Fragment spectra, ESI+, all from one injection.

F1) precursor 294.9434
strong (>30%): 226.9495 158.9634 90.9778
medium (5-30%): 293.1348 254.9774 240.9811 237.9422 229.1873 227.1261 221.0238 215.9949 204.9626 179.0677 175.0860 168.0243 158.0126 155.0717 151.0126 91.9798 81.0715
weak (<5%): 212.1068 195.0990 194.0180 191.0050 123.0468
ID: Reads as inorganic or metal-containing ion. Retention 10.0 min.

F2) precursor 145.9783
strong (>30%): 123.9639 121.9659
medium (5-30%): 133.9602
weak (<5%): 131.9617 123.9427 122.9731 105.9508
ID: Reads as inorganic or metal-containing ion. Retention 10.2 min.

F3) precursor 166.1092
strong (>30%): 124.0866 [C6H10N3+ (CH2N2 lost)]
medium (5-30%): 148.0880 125.0825 [C5H9N4+ (C2H3N lost)] 84.0467
weak (<5%): 150.0661 127.0887 83.0623 81.0415
ID: Ion formula probably C7H12N5+. This spectrum alone may not be enough to confirm it. Retention 10.5 min.
Structure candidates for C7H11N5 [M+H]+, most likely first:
  2-(4,6-dimethylpyrimidin-2-yl)guanidine, Cc1cc(C)nc(N=C(N)N)n1: 0.10
  2-(2,6-dimethylpyrimidin-4-yl)guanidine, Cc1cc(N=C(N)N)nc(C)n1: 0.03
  none of these: 0.87

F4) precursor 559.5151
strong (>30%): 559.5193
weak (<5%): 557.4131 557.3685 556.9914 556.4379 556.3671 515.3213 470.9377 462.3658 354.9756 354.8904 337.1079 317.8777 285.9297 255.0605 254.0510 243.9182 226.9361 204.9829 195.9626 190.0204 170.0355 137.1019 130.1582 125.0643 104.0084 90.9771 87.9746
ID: Ion formula probably C34H68N2NaO2+. This ion alone may not settle the call. Retention 10.3 min.

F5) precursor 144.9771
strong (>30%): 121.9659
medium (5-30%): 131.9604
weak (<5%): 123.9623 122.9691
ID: Reads as inorganic or metal-containing ion. Retention 9.9 min.

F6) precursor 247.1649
strong (>30%): 124.0862 [C6H10N3+]
medium (5-30%): 189.1142 [C10H13N4+ (C2H6N2 lost)] 177.0750 167.1290 [C8H15N4+ (C4H4N2 lost)] 125.0900
weak (<5%): 229.1499 206.1408 [C10H16N5+ (C2H3N lost)] 205.1073 201.1078 188.0839 160.0531 107.0197
ID: Ion formula probably C12H19N6+. This scan alone may not settle the call. Retention 10.2 min.

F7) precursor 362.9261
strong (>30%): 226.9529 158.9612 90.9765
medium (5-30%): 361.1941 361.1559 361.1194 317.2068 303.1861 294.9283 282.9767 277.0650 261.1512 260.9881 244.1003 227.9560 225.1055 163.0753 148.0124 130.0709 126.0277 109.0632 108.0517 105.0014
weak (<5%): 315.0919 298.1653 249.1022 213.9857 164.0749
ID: Reads as inorganic or metal-containing ion. Retention 9.9 min.

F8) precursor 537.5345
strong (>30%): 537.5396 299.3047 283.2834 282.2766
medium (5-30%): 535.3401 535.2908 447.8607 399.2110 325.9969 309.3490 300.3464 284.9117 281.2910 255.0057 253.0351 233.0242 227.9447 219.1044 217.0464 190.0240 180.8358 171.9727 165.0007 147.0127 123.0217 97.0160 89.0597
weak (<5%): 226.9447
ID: C34H69N2O2+; most likely C34H68N2O2 as [M+H]+. No structure assigned. Retention 10.3 min.

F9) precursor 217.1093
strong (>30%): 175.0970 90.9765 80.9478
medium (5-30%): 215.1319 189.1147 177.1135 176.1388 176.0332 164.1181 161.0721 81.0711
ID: Reads as inorganic or metal-containing ion. This scan alone may not settle the call. Retention 10.5 min.

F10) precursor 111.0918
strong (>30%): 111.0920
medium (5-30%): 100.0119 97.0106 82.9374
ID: Ion formula probably C6H11N2+. Retention 10.1 min.

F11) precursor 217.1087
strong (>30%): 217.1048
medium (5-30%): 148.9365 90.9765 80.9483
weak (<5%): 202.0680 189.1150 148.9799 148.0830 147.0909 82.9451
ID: Reads as inorganic or metal-containing ion. Retention 9.9 min.

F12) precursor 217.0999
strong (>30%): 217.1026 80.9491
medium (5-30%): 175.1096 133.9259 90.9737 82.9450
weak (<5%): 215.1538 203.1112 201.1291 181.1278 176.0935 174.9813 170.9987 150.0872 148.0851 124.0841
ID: Reads as inorganic or metal-containing ion. This scan alone may not settle the call. Retention 9.9 min.

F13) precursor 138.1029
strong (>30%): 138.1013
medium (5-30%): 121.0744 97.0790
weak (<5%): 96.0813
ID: Ion formula probably C7H12N3+. This scan alone may not settle the call. Retention 9.9 min.

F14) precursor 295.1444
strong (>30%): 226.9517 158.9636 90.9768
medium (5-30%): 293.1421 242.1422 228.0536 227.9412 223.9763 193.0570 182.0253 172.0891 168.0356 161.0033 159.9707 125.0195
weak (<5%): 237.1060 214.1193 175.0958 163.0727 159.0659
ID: Reads as inorganic or metal-containing ion. Retention 9.9 min.

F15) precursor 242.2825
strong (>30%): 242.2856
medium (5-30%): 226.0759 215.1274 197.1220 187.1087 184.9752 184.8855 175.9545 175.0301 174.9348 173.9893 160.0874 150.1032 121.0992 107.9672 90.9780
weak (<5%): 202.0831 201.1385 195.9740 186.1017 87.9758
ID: Ion formula probably C16H36N+. This scan alone may not settle the call. Retention 10.1 min.

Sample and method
Mass spectrometer: impact
Run type: blank
Method: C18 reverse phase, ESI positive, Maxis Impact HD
Study: Malawi Legume Study
MassIVE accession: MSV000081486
